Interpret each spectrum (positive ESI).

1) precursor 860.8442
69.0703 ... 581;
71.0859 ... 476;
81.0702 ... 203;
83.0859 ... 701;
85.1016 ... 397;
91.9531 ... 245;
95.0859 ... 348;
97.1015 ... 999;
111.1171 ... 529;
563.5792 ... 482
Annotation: Small ions: 97.1015 C7H13+, 83.0859 C6H11+, 69.0703 C5H9+. No confident formula. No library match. Eluted at 22.1 min. Energy setting: 27.5.

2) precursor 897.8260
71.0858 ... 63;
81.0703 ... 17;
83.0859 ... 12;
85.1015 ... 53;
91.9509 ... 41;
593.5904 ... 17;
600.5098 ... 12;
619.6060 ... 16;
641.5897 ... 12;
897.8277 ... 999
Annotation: Ion formula probably C57H110NaO5+. Eluted at 22.2 min. Energy setting: 27.5.

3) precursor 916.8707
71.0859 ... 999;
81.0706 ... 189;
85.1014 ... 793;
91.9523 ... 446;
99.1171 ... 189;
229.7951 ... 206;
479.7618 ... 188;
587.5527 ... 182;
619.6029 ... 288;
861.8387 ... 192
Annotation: Ion formula probably C59H114NO5+. Eluted at 22.1 min. Energy setting: 27.5.

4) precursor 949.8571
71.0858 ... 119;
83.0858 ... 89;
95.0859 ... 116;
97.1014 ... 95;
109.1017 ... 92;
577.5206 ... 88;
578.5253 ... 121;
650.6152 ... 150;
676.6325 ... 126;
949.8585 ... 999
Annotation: Ion formula probably C61H114NaO5+. This ion alone may not settle the call. Eluted at 22.2 min. Energy setting: 27.5.

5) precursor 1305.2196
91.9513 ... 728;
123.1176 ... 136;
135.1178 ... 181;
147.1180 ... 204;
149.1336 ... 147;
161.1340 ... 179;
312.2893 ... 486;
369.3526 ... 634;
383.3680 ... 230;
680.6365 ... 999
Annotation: Small ions: 161.1340 C12H17+, 147.1180 C11H15+, 135.1178 C10H15+. No confident formula. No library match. Eluted at 22.0 min. Energy setting: 27.5.

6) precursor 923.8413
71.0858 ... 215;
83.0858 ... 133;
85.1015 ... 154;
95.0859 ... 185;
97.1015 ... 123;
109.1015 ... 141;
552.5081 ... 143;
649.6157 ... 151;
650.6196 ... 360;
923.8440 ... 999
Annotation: Peaks explained: 109.1015 C8H13+, 97.1015 C7H13+, 95.0859 C7H11+, 85.1015 C6H13+, 83.0858 C6H11+, 71.0858 C5H11+. Ion formula probably C59H112NaO5+. The spectrum may be mixed. Eluted at 22.1 min. Energy setting: 27.5.

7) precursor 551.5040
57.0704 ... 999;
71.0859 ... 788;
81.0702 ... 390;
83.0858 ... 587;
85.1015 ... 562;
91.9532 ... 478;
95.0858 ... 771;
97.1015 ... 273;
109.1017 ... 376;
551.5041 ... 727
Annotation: Peaks explained: 95.0858 C7H11+, 71.0859 C5H11+, 57.0704 C4H9+. Ion formula probably C35H67O4+. Eluted at 22.2 min. Energy setting: 27.5.

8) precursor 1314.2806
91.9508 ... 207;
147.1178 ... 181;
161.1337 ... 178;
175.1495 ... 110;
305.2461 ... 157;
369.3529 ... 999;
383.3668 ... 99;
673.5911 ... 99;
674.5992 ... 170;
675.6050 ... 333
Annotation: Small ions: 161.1337 C12H17+, 147.1178 C11H15+. No confident formula. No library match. The spectrum may be mixed. Eluted at 22.1 min. Energy setting: 27.5.

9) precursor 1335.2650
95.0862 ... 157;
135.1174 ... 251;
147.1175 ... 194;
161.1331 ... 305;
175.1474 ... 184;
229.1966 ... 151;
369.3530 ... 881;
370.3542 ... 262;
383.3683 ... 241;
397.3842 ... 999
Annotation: Small ions: 161.1331 C12H17+, 147.1175 C11H15+, 135.1174 C10H15+. No confident formula. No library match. Eluted at 22.2 min. Energy setting: 27.5.

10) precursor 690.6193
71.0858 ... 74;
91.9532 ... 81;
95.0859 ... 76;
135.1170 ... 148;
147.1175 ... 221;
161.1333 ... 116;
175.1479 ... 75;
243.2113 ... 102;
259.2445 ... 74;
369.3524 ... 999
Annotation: Peaks explained: 369.3524 C27H45+, 147.1175 C11H15+. Probably CE 20:4, C47H76O2, as [M+NH4]+. Eluted at 22.2 min. Energy setting: 27.5.

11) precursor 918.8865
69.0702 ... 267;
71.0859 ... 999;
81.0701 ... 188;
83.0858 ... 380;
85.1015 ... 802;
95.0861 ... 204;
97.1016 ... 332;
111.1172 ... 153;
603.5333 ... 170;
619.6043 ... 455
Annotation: Fragments: 619.6043 C41H79O3+, 85.1015 C6H13+, 71.0859 C5H11+. Ion formula probably C59H116NO5+. Eluted at 22.1 min. Energy setting: 27.5.

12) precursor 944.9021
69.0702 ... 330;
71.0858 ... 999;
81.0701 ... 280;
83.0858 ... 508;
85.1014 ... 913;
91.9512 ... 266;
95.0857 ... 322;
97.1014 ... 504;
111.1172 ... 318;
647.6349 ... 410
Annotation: Fragments: 85.1014 C6H13+, 83.0858 C6H11+, 71.0858 C5H11+. Ion formula probably C61H118NO5+. Eluted at 22.2 min. Energy setting: 27.5.

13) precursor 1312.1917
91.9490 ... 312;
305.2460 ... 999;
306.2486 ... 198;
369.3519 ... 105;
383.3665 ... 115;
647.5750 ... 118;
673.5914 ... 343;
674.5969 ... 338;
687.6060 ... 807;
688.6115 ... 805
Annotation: No confident formula. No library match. Eluted at 22.0 min. Energy setting: 27.5.

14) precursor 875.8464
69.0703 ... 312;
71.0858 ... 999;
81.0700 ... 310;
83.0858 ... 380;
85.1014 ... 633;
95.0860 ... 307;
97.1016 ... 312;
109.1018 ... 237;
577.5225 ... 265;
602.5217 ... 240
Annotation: Ion formula probably C57H111O5+. Eluted at 22.2 min. Energy setting: 27.5.

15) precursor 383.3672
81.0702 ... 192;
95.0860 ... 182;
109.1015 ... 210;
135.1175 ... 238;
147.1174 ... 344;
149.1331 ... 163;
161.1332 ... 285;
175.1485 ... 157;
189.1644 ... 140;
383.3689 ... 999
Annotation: Fragment formulas: 161.1332 C12H17+, 147.1174 C11H15+. Composition C28H47+; not identified further. Likely class: Steroids and steroid derivatives. Eluted at 22.1 min. Energy setting: 27.5.
Ranked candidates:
- Campesterol, CC(C)C(C)CCC(C)C1CCC2C3CC=C4CC(O)CCC4(C)C3CCC12C as [M+H-H2O]+: 30%
- 6alpha-hydroxycampestanol, CC(C)C(C)CCC(C)C1CCC2C3CC(O)C4CC(O)CCC4(C)C3CCC12C as [M+H-2H2O]+: 4%
- none of these: 66%

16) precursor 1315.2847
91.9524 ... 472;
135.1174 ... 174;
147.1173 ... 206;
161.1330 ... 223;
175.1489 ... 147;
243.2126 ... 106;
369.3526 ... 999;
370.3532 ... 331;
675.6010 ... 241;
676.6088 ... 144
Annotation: Small ions: 161.1330 C12H17+, 147.1173 C11H15+, 135.1174 C10H15+. No confident formula. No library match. Eluted at 22.1 min. Energy setting: 27.5.

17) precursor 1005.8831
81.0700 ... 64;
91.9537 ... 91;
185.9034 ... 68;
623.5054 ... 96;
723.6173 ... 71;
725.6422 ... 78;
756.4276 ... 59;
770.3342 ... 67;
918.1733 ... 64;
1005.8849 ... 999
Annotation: Ion formula probably C64H118NaO6+. This ion alone may not settle the call. Eluted at 22.2 min. Energy setting: 27.5.

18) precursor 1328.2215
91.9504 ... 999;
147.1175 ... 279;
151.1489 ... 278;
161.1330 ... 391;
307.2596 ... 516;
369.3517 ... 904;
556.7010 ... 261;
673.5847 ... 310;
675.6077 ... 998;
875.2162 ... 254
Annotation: Main product ions: 307.2596 C18H36NaO2+, 161.1330 C12H17+, 151.1489 C11H19+, 147.1175 C11H15+. Ion formula probably C90H160NaO4+. Much of the strong signal is not assigned to this ion. Eluted at 22.2 min. Energy setting: 27.5.

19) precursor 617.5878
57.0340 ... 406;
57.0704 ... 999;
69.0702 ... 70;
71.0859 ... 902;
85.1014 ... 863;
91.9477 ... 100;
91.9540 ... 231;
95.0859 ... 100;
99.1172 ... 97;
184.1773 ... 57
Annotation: Ranked ion formulas (unconfirmed): C41H77O3+, score 0.76. Under C41H77O3+: fragments: 71.0859 C5H11+, 57.0704 C4H9+. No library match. Eluted at 22.2 min. Energy setting: 27.5.

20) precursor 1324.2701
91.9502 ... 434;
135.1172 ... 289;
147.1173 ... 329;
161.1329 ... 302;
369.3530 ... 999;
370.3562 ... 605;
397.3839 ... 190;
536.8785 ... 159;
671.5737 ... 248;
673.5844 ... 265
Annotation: Small ions: 161.1329 C12H17+, 147.1173 C11H15+, 135.1172 C10H15+. No confident formula. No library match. Eluted at 22.2 min. Energy setting: 27.5.

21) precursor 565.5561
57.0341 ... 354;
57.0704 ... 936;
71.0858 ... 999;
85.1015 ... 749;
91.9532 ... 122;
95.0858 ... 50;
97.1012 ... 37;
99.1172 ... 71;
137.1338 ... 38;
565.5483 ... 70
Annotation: Ranked ion formulas (unconfirmed): C37H73O3+, score 0.78. If right, neutral C37H72O3, [M+H]+. Under C37H73O3+: main product ions: 85.1015 C6H13+, 71.0858 C5H11+, 57.0704 C4H9+, 57.0341 C3H5O+. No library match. Eluted at 22.2 min. Energy setting: 27.5.

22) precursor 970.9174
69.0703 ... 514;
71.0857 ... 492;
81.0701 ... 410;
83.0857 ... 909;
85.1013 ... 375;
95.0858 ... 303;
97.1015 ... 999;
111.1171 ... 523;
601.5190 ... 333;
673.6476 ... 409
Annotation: Fragments: 97.1015 C7H13+, 83.0857 C6H11+. Ion C63H120NO5+, likely [M+NH4]+ of C63H116O5; structure open. Eluted at 22.1 min. Energy setting: 27.5.

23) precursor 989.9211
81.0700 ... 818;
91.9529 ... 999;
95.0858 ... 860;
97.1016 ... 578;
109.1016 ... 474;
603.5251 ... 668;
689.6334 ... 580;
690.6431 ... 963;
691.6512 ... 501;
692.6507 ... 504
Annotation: Composition C62H121N2O6+; not identified further. This ion alone may not settle the call. Eluted at 22.1 min. Energy setting: 27.5.

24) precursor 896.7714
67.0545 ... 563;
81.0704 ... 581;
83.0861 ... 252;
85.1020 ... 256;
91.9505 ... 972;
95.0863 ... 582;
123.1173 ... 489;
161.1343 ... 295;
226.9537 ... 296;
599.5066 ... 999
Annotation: Fragment formulas: 599.5066 C39H67O4+, 123.1173 C9H15+, 95.0863 C7H11+, 85.1020 C6H13+, 81.0704 C6H9+, 67.0545 C5H7+. Ion C57H102NO6+, likely [M+NH4]+ of C57H98O6; structure open. Likely class: Glycerolipids. Eluted at 22.2 min. Energy setting: 27.5.

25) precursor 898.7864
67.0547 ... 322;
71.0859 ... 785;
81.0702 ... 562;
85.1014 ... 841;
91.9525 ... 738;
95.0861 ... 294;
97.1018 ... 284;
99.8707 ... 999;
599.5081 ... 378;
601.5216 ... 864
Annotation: Main product ions: 601.5216 C39H69O4+, 85.1014 C6H13+, 71.0859 C5H11+. Composition C57H104NO6+; not identified further. Likely class: Glycerolipids. The spectrum may be mixed. Eluted at 22.1 min. Energy setting: 27.5.

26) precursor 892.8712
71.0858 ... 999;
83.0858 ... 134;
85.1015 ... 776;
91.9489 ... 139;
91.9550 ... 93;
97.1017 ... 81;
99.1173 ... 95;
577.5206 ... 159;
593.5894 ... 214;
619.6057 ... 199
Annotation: Ion formula probably C57H114NO5+. This ion alone may not settle the call. Eluted at 22.2 min. Energy setting: 27.5.

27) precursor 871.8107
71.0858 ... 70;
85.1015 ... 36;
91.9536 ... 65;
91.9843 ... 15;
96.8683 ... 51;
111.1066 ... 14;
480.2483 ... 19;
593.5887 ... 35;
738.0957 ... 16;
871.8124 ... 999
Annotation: Peaks explained: 593.5887 C39H77O3+, 85.1015 C6H13+, 71.0858 C5H11+. Ion formula probably C55H108NaO5+. Eluted at 22.2 min. Energy setting: 27.5.

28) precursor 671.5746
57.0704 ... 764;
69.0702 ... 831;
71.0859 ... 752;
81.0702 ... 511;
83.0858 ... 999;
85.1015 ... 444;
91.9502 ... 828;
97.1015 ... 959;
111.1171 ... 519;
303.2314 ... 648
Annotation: Main product ions: 97.1015 C7H13+, 83.0858 C6H11+, 69.0702 C5H9+, 57.0704 C4H9+. A weak lead: CE 18:2, C45H76O2, [M+Na]+. Eluted at 22.1 min. Energy setting: 27.5.

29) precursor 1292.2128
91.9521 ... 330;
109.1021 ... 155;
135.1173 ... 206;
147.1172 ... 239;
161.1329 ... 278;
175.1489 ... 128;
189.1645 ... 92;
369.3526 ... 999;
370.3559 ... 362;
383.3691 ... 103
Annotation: Small ions: 161.1329 C12H17+, 147.1172 C11H15+, 135.1173 C10H15+. No confident formula. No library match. Eluted at 22.1 min. Energy setting: 27.5.

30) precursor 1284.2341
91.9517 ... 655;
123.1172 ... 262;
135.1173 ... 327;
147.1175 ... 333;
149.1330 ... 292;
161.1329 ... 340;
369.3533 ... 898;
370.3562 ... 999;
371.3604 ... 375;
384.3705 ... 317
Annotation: Small ions: 161.1329 C12H17+, 147.1175 C11H15+, 135.1173 C10H15+. No confident formula. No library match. Eluted at 22.1 min. Energy setting: 27.5.

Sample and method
Source: Mus musculus
MS platform: Thermo Q Exactive Orbitrap
Material: blood plasma
Medium: control diet
Treatment: vehicle
This injection: diet: ctrl; sample source: Plasma; chromatography: Reversed phase; Thermo Acclaim C30 (150 x 2.1mm,3um)
Study: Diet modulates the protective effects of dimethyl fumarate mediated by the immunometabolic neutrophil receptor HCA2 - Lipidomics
